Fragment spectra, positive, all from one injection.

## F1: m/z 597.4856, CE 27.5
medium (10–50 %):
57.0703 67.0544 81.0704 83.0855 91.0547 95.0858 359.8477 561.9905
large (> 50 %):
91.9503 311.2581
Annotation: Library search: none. No confident formula. Small ions: 95.0858 C7H11+, 91.0547 C7H7+, 83.0855 C6H11+, 81.0704 C6H9+, 67.0544 C5H7+, 57.0703 C4H9+. Possible markers: 91.0547 (benzyl or tropylium). Retention 7.7 min.

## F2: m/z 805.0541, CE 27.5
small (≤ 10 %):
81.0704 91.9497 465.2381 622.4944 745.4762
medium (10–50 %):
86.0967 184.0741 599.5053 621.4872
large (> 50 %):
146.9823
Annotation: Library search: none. No confident formula. Small ions: 86.0967 C5H12N+, 81.0704 C6H9+. The spectrum may be mixed. Retention 8.0 min.

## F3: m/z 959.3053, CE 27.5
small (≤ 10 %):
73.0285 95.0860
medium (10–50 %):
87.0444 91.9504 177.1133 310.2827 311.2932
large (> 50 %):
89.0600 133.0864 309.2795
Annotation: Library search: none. No confident formula. Small ions: 95.0860 C7H11+, 89.0600 C4H9O2+, 87.0444 C4H7O2+, 73.0285 C3H5O2+. Possible markers: 89.0600 (polyethylene glycol unit). The spectrum may be mixed. Retention 7.4 min.

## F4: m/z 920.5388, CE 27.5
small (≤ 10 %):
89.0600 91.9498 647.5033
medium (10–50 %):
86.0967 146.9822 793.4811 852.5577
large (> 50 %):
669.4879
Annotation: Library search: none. No confident formula. Small ions: 89.0600 C4H9O2+, 86.0967 C5H12N+. Possible markers: 86.0967 (leucine or isoleucine immonium). Retention 7.4 min.

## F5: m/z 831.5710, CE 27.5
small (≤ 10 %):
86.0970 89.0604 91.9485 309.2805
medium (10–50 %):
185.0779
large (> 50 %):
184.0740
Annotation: Best ion formula, uncertain: C47H80N2O8P+. Another ion of the same compound would help confirm this. Retention 8.1 min.
Assigned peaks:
- m/z 309.2805 C20H37O2+
- m/z 184.0740 C5H15NO4P+
- m/z 86.0970 C5H12N+

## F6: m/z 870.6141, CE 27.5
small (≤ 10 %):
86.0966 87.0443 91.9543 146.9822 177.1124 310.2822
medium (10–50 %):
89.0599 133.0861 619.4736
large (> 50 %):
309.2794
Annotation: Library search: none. No confident formula. Small ions: 89.0599 C4H9O2+, 87.0443 C4H7O2+, 86.0966 C5H12N+. Possible markers: 89.0599 (polyethylene glycol unit). Retention 8.1 min.

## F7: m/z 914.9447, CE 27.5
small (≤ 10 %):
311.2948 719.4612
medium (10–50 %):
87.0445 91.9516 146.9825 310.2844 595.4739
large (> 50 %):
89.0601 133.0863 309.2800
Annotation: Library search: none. No confident formula. Small ions: 89.0601 C4H9O2+, 87.0445 C4H7O2+. Possible markers: 89.0601 (polyethylene glycol unit). The spectrum may be mixed. Retention 7.6 min.

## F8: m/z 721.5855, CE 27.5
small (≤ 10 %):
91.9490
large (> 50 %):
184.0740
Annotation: Probably SM 34:0;O3, C39H81N2O7P, as [M+H]+. This scan alone may not settle the call. Retention 7.7 min.
Assigned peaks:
- m/z 184.0740 C5H15NO4P+

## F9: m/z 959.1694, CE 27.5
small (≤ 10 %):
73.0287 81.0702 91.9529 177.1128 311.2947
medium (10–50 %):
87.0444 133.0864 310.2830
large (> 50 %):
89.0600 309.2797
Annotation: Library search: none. No confident formula. Small ions: 89.0600 C4H9O2+, 87.0444 C4H7O2+, 81.0702 C6H9+, 73.0287 C3H5O2+. Possible markers: 89.0600 (polyethylene glycol unit). The spectrum may be mixed. Retention 7.4 min.

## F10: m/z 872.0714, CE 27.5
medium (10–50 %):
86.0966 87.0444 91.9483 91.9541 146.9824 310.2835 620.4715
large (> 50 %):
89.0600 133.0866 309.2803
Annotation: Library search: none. No confident formula. Small ions: 89.0600 C4H9O2+, 87.0444 C4H7O2+, 86.0966 C5H12N+. Possible markers: 89.0600 (polyethylene glycol unit), 86.0966 (leucine or isoleucine immonium). The spectrum may be mixed. Retention 7.6 min.

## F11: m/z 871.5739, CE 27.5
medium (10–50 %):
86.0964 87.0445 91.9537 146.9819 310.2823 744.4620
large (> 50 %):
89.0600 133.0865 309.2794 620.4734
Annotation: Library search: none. No confident formula. Small ions: 89.0600 C4H9O2+, 87.0445 C4H7O2+, 86.0964 C5H12N+. Possible markers: 89.0600 (polyethylene glycol unit), 86.0964 (leucine or isoleucine immonium). The spectrum may be mixed. Retention 7.5 min.

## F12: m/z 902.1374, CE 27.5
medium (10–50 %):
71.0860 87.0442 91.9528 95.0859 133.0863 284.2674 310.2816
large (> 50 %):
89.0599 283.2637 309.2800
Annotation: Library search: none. No confident formula. Small ions: 95.0859 C7H11+, 89.0599 C4H9O2+, 87.0442 C4H7O2+, 71.0860 C5H11+. Possible markers: 89.0599 (polyethylene glycol unit). The spectrum may be mixed. Retention 8.0 min.

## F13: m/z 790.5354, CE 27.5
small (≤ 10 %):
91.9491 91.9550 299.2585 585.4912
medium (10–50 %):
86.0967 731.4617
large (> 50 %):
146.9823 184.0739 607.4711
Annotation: Ion C43H78NNaO8P+, likely [M+Na]+ of C43H78NO8P; structure open. Likely class: Glycerophospholipids. Retention 8.1 min.
Assigned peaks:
- m/z 731.4617 C40H69NaO8P+ (C3H9N lost)
- m/z 299.2585 C18H35O3+
- m/z 146.9823 C2H5NaO4P+
- m/z 86.0967 C5H12N+

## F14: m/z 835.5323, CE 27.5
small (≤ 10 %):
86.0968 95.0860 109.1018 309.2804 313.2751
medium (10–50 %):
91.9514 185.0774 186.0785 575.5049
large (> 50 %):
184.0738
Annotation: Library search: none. No confident formula. Small ions: 109.1018 C8H13+, 95.0860 C7H11+, 86.0968 C5H12N+. Retention 8.1 min.

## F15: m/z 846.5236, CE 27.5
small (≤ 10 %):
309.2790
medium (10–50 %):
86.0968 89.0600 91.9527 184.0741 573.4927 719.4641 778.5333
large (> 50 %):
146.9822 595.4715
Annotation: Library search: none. No confident formula. Small ions: 89.0600 C4H9O2+, 86.0968 C5H12N+. Possible markers: 89.0600 (polyethylene glycol unit). Retention 8.1 min.

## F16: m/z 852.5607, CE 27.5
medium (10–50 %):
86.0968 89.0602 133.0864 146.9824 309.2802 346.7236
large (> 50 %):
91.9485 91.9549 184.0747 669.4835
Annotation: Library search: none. No confident formula. Small ions: 89.0602 C4H9O2+, 86.0968 C5H12N+. Possible markers: 89.0602 (polyethylene glycol unit). Retention 8.0 min.

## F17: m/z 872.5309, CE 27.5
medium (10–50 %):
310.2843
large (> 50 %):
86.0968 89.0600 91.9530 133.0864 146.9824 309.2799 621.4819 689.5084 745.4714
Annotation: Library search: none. No confident formula. Small ions: 89.0600 C4H9O2+, 86.0968 C5H12N+. Possible markers: 89.0600 (polyethylene glycol unit), 86.0968 (leucine or isoleucine immonium). The spectrum may be mixed. Retention 7.4 min.

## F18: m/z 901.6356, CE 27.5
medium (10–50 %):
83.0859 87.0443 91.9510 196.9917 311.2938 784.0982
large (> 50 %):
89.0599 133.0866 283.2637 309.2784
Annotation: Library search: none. No confident formula. Small ions: 89.0599 C4H9O2+, 87.0443 C4H7O2+, 83.0859 C6H11+. Possible markers: 89.0599 (polyethylene glycol unit). The spectrum may be mixed. Retention 7.8 min.

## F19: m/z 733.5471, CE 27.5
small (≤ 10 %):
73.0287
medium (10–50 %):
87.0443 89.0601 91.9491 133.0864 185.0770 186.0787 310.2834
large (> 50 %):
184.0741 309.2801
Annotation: Best ion formula, uncertain: C39H78N2O8P+. Another ion of the same compound would help confirm this. The spectrum may be mixed. Retention 7.6 min.
Assigned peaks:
- m/z 309.2801 C20H37O2+
- m/z 184.0741 C5H15NO4P+
- m/z 87.0443 C4H7O2+
- m/z 73.0287 C3H5O2+

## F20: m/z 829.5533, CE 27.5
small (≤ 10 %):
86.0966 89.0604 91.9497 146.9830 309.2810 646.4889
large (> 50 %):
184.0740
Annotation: Best ion formula, uncertain: C46H80NNaO8P+. The selected precursor is its M+1 isotope peak. The spectrum may be mixed. Retention 7.4 min.

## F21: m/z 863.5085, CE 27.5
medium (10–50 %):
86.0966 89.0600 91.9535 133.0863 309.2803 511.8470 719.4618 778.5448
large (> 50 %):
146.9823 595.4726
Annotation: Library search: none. No confident formula. Small ions: 89.0600 C4H9O2+, 86.0966 C5H12N+. Possible markers: 89.0600 (polyethylene glycol unit), 86.0966 (leucine or isoleucine immonium). Retention 7.7 min.

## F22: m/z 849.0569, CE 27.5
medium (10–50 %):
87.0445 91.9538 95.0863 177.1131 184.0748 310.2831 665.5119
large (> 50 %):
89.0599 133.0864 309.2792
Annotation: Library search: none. No confident formula. Small ions: 95.0863 C7H11+, 89.0599 C4H9O2+, 87.0445 C4H7O2+. Possible markers: 89.0599 (polyethylene glycol unit). The spectrum may be mixed. Retention 7.5 min.

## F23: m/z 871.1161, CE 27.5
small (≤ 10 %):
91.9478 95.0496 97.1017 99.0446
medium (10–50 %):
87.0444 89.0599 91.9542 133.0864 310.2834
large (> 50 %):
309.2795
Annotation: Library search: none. No confident formula. Small ions: 97.1017 C7H13+, 89.0599 C4H9O2+, 87.0444 C4H7O2+. Possible markers: 89.0599 (polyethylene glycol unit). Retention 8.1 min.

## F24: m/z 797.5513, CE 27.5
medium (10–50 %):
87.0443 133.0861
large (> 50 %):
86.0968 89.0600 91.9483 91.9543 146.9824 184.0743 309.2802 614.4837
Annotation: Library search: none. No confident formula. Small ions: 89.0600 C4H9O2+, 87.0443 C4H7O2+, 86.0968 C5H12N+. Possible markers: 89.0600 (polyethylene glycol unit). Retention 7.4 min.

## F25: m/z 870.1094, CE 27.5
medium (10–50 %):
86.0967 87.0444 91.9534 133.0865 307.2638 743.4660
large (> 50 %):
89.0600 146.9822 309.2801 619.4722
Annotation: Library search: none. No confident formula. Small ions: 89.0600 C4H9O2+, 87.0444 C4H7O2+, 86.0967 C5H12N+. Possible markers: 89.0600 (polyethylene glycol unit), 86.0967 (leucine or isoleucine immonium). The spectrum may be mixed. Retention 7.4 min.

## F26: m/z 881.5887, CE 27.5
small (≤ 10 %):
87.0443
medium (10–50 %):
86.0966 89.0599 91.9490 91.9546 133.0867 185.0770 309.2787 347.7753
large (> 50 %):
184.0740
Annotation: Probably PC 44:11, C52H82NO8P, as [M+H]+. The selected precursor is its M+1 isotope peak. Retention 7.6 min.

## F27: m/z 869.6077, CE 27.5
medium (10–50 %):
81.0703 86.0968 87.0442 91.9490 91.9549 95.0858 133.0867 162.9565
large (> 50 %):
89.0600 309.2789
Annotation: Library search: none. No confident formula. Small ions: 95.0858 C7H11+, 89.0600 C4H9O2+, 87.0442 C4H7O2+, 86.0968 C5H12N+, 81.0703 C6H9+. Possible markers: 89.0600 (polyethylene glycol unit). The spectrum may be mixed. Retention 7.4 min.

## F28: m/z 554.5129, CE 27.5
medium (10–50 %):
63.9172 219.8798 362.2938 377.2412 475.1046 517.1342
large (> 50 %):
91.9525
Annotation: Best ion formula, uncertain: C34H68NO4+. This scan alone may not settle the call. Much of the strong signal is not assigned to this ion. Retention 7.9 min.

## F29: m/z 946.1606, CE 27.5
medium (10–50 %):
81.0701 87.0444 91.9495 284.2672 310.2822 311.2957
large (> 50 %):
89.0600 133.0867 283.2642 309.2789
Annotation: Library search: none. No confident formula. Small ions: 89.0600 C4H9O2+, 87.0444 C4H7O2+, 81.0701 C6H9+. Possible markers: 89.0600 (polyethylene glycol unit). The spectrum may be mixed. Retention 7.5 min.

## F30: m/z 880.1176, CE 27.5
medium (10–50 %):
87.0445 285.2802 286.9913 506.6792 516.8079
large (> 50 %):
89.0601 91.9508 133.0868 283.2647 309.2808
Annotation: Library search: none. No confident formula. Small ions: 89.0601 C4H9O2+, 87.0445 C4H7O2+. Possible markers: 89.0601 (polyethylene glycol unit). Retention 8.0 min.

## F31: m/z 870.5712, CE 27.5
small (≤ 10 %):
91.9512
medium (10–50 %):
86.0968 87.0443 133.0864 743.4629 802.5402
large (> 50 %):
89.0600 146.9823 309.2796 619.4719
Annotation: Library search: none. No confident formula. Small ions: 89.0600 C4H9O2+, 87.0443 C4H7O2+, 86.0968 C5H12N+. Possible markers: 89.0600 (polyethylene glycol unit). The spectrum may be mixed. Retention 7.4 min.

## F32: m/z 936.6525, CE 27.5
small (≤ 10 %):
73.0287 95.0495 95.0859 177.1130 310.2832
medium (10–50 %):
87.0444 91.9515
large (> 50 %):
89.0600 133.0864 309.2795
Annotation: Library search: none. No confident formula. Small ions: 95.0859 C7H11+, 89.0600 C4H9O2+, 87.0444 C4H7O2+, 73.0287 C3H5O2+. Possible markers: 89.0600 (polyethylene glycol unit). The spectrum may be mixed. Retention 7.4 min.

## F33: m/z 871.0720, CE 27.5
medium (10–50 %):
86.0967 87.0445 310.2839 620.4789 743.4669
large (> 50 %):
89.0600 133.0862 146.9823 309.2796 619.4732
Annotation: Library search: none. No confident formula. Small ions: 89.0600 C4H9O2+, 87.0445 C4H7O2+, 86.0967 C5H12N+. Possible markers: 89.0600 (polyethylene glycol unit), 86.0967 (leucine or isoleucine immonium). The spectrum may be mixed. Retention 7.4 min.

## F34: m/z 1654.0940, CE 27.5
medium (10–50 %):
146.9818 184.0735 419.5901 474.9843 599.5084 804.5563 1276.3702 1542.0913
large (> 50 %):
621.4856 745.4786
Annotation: Best ion formula, uncertain: C94H156N2NaO16P2+. Another ion of the same compound would help confirm this. Much of the strong signal is not assigned to this ion. Retention 8.0 min.

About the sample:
Organism or sample type: Mus musculus
Acquired on: Thermo Q Exactive Orbitrap
Run details: medium: control diet; treatment: vehicle; material: blood plasma; sample source: Plasma; chromatography: Reversed phase; Thermo Acclaim C30 (150 x 2.1mm,3um); diet: ctrl
Project: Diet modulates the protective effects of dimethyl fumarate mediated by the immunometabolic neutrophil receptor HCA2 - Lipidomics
